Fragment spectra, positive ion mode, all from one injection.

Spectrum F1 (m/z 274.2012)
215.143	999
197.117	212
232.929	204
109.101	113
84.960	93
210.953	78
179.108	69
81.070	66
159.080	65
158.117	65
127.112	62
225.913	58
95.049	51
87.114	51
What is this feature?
The ion is C14H28NO4+. This scan alone may not settle the call. Much of the strong signal is not assigned to this ion. RT = 167 s

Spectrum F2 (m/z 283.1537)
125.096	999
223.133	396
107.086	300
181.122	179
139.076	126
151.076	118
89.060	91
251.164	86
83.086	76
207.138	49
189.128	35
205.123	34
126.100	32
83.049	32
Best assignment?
Likely formula C15H22O5 ([M+H]+, ion C15H23O5+). Estimated probability 0.85. RT = 168 s.
Peak assignments: 83.086: C6H11+; 89.060: C4H9O2+; 107.086: C8H11+; 125.096: C8H13O+; 139.076: C8H11O2+; 151.076: C9H11O2+; 181.122: C11H17O2+; 207.138: C13H19O2+ (loss of C2H4O3); 223.133: C13H19O3+ (loss of C2H4O2)

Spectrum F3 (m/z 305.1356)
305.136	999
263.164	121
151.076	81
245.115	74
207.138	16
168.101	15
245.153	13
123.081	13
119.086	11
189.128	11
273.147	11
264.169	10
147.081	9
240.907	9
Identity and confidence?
Likely formula C15H22O5 ([M+Na]+, ion C15H22NaO5+). Estimated probability 0.85. RT = 169 s.
Peak assignments: 119.086: C9H11+; 123.081: C8H11O+; 147.081: C10H11O+; 151.076: C9H11O2+; 189.128: C13H17O+; 207.138: C13H19O2+ (loss of C2H3NaO3); 245.115: C13H18NaO3+ (loss of C2H4O2); 305.136: C15H22NaO5+ precursor

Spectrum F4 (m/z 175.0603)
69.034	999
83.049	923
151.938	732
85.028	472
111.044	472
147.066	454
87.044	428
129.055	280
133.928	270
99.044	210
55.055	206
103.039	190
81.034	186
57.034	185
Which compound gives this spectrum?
Likely formula C7H10O5 ([M+H]+, ion C7H11O5+). Estimated probability 0.73. RT = 169 s.
Ranked candidates: O=COC1COC2C(O)COC12 as [M+H]+: 0.41; [2-(3,4-dihydroxyoxolan-2-yl)-2-hydroxyethyl] formate, O=COCC(O)C1OCC(O)C1O as [M+H-H2O]+: 0.06; 3,5,10,11-tetraoxatricyclo[6.2.1.02,6]undecan-7-ol, OC1C2COC(O2)C2OCOC12 as [M+H]+: 0.06; other: 0.47
Peak assignments: 55.055: C4H7+; 57.034: C3H5O+; 69.034: C4H5O+; 81.034: C5H5O+ (loss of C2H6O4); 83.049: C5H7O+ (loss of C2H4O4); 85.028: C4H5O2+ (loss of C3H6O3); 87.044: C4H7O2+ (loss of C3H4O3); 99.044: C5H7O2+ (loss of C2H4O3); 103.039: C4H7O3+ (loss of C3H4O2); 111.044: C6H7O2+ (loss of CH2O2 + H2O); 129.055: C6H9O3+ (loss of CH2O2); 147.066: C6H11O4+ (loss of CO)

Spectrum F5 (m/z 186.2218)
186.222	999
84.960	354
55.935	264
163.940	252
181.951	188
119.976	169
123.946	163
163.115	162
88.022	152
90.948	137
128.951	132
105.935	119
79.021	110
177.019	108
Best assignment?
The ion is C12H28N+. This scan alone may not settle the call. Much of the strong signal is not assigned to this ion. RT = 169 s

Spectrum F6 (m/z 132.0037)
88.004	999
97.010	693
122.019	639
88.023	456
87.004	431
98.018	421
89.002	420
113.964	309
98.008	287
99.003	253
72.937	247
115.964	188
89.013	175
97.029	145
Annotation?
Unassigned. RT = 170 s

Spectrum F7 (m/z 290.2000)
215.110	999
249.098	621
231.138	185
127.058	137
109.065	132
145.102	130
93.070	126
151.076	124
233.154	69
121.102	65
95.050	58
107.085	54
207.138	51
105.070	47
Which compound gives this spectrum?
Unassigned. RT = 171 s

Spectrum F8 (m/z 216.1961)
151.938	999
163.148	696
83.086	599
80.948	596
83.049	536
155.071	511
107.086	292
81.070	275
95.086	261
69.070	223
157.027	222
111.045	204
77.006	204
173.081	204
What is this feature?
Likely formula C12H22O2 ([M+NH4]+, ion C12H26NO2+). Estimated probability 0.90. RT = 171 s.
Peak assignments: 69.070: C5H9+; 81.070: C6H9+; 83.049: C5H7O+; 83.086: C6H11+; 95.086: C7H11+; 107.086: C8H11+; 163.148: C12H19+ (loss of 2 H2O + NH3)

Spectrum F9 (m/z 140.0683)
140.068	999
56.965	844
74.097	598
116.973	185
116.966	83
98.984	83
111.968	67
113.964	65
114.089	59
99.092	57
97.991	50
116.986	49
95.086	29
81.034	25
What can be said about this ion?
Unknown. RT = 173 s

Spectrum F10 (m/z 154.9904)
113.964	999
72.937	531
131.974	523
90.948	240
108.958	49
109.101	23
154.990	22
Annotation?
Reads as inorganic or metal-containing ion. Estimated probability 0.80. RT = 173 s

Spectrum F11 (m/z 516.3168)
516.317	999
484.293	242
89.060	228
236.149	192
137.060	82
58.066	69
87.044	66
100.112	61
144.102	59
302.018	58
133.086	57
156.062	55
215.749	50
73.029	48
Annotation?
Neutral losses: CH4O to 484.293. Ranked ion formulas (unconfirmed): C26H46NO9+ (score 0.57, explains 74%). Assuming C26H46NO9+: peaks explained: 484.293 C25H42NO8+, 236.149 C10H22NO5+, 144.102 C7H14NO2+, 137.060 C8H9O2+, 133.086 C6H13O3+, 100.112 C6H14N+, 89.060 C4H9O2+, 87.044 C4H7O2+, 73.029 C3H5O2+, 58.066 C3H8N+. RT = 175 s

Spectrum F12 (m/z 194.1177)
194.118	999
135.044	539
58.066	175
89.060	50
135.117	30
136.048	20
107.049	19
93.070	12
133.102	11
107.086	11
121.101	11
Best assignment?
Likely formula C11H16NO2 ([M]+, ion C11H16NO2+). Estimated probability 0.87. RT = 177 s.
Ranked candidates for C11H16NO2 [M]+: (4-carboxyphenyl)methyl-trimethylazanium, C[N+](C)(C)Cc1ccc(C(=O)O)cc1: 0.57; (3-carboxyphenyl)methyl-trimethylazanium, C[N+](C)(C)Cc1cccc(C(=O)O)c1: 0.06; other: 0.37
Peak assignments: 58.066: C3H8N+; 135.044: C8H7O2+ (loss of C3H9N); 135.117: C10H15+ (loss of CHNO2); 194.118: C11H16NO2+ precursor

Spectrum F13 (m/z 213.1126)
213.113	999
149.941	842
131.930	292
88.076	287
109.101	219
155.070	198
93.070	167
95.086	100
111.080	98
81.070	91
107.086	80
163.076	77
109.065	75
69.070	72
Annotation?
Ion formula probably C11H17O4+. This scan alone may not settle the call. RT = 178 s

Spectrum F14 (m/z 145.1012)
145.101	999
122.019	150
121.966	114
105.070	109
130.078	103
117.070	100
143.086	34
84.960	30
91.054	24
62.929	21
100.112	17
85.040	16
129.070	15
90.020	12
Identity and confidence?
The ion is C11H13+. RT = 178 s

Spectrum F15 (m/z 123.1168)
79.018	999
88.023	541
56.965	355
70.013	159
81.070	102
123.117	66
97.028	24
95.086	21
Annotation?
Ion formula probably C9H15+. Much of the strong signal is not assigned to this ion. RT = 179 s

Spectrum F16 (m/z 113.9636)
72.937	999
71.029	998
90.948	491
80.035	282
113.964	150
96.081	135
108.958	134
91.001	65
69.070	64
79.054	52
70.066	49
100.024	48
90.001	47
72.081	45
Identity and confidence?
Likely iron adduct ion: FeC2H4NO+. Estimated probability 0.97. RT = 179 s

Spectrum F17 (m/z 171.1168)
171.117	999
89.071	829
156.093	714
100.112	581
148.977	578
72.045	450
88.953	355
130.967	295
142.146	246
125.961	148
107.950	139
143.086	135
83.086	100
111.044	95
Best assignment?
Ion formula probably C13H15+. Much of the strong signal is not assigned to this ion. RT = 180 s

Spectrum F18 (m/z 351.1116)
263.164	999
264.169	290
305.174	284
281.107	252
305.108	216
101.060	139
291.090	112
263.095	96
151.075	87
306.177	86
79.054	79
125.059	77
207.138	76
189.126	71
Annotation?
Neutral losses: CH2O2 to 305.108, C2H4O2 to 291.090. By mass alone: 79.054 C6H7+. RT = 181 s

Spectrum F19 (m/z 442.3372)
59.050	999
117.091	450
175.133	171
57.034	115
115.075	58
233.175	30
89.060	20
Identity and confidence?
Likely PPG (7), CC(O)COC(C)COC(C)COC(C)COC(C)COC(C)COC(C)CO (C21H44O8, [M+NH4]+). Class: Organooxygen compounds. Estimated probability 0.86. RT = 181 s.
Ranked candidates for C21H44O8 [M+NH4]+: PPG (7), CC(O)COC(C)COC(C)COC(C)COC(C)COC(C)COC(C)CO: 0.86; CC(O)COCC(C)OCC(C)OCC(C)OCC(C)OCC(C)OCC(C)O: 0.03; other: 0.11
Peak assignments: 57.034: C3H5O+; 59.050: C3H7O+; 115.075: C6H11O2+; 117.091: C6H13O2+; 175.133: C9H19O3+

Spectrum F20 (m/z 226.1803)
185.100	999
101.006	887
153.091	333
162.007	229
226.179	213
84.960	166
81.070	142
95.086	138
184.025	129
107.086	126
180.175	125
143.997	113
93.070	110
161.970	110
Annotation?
Ion formula probably C13H24NO2+. Much of the strong signal is not assigned to this ion. RT = 182 s

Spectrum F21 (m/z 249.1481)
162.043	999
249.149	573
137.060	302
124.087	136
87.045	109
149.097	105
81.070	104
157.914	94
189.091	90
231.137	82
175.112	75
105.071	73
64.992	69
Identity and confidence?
Ion formula probably C15H21O3+. RT = 182 s

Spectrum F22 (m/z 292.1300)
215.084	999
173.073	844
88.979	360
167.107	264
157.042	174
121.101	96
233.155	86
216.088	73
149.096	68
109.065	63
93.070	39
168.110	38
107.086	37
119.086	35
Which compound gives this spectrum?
Ion formula probably C14H18N3O4+. The call may need more than this one scan. Much of the strong signal is not assigned to this ion. RT = 183 s

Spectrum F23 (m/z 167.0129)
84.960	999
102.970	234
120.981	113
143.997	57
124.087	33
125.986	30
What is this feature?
Reads as inorganic or metal-containing ion. Estimated probability 0.80. RT = 183 s

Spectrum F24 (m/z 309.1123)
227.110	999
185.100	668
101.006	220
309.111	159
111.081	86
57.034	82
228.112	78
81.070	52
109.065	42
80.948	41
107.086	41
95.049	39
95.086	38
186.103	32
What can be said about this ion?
By mass alone: 111.081 C7H11O+, 81.070 C6H9+, 57.034 C3H5O+. RT = 185 s

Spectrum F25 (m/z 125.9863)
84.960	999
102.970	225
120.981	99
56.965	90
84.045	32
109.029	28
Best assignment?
Likely calcium adduct ion: CaC3H4NO2+. Estimated probability 0.65. RT = 187 s

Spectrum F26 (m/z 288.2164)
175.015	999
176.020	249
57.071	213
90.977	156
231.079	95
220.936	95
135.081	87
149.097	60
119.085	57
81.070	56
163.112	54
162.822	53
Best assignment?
Ion formula probably C15H30NO4+. This scan alone may not settle the call. Much of the strong signal is not assigned to this ion. RT = 187 s

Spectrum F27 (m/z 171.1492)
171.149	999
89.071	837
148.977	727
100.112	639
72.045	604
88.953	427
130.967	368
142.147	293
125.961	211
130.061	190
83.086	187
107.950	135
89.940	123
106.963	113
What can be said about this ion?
Likely formula C9H18N2O ([M+H]+, ion C9H19N2O+). Estimated probability 0.90. RT = 187 s.
Ranked candidates for C9H18N2O [M+H]+: 3-Cyclohexyl-1,1-dimethylurea, CN(C)C(=O)NC1CCCCC1: 0.32; 1-Cyclohexyl-3-ethylurea, CCNC(=O)NC1CCCCC1: 0.04; other: 0.64
Peak assignments: 72.045: C3H6NO+ (loss of C6H13N); 83.086: C6H11+ (loss of C3H8N2O); 89.071: C3H9N2O+ (loss of C6H10); 100.112: C6H14N+ (loss of C3H5NO); 171.149: C9H19N2O+ precursor

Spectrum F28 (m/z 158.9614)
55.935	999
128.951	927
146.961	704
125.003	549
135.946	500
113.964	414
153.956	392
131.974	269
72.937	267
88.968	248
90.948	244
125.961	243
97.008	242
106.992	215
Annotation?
Reads as inorganic or metal-containing ion. Estimated probability 0.80. RT = 188 s

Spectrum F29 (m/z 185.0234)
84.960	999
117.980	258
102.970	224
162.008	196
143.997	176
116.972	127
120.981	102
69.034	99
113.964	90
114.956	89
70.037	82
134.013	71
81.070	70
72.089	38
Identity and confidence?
Reads as inorganic or metal-containing ion. Estimated probability 0.80. RT = 189 s

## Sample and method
Source given for the study: environmental samples
Acquired on: Q Exactive
Study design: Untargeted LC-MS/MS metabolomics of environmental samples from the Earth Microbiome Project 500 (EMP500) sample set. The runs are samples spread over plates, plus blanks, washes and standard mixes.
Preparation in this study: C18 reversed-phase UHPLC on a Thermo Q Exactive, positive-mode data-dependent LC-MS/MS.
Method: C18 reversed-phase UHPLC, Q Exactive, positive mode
Title: EMP 500 Metabolomics
Tags: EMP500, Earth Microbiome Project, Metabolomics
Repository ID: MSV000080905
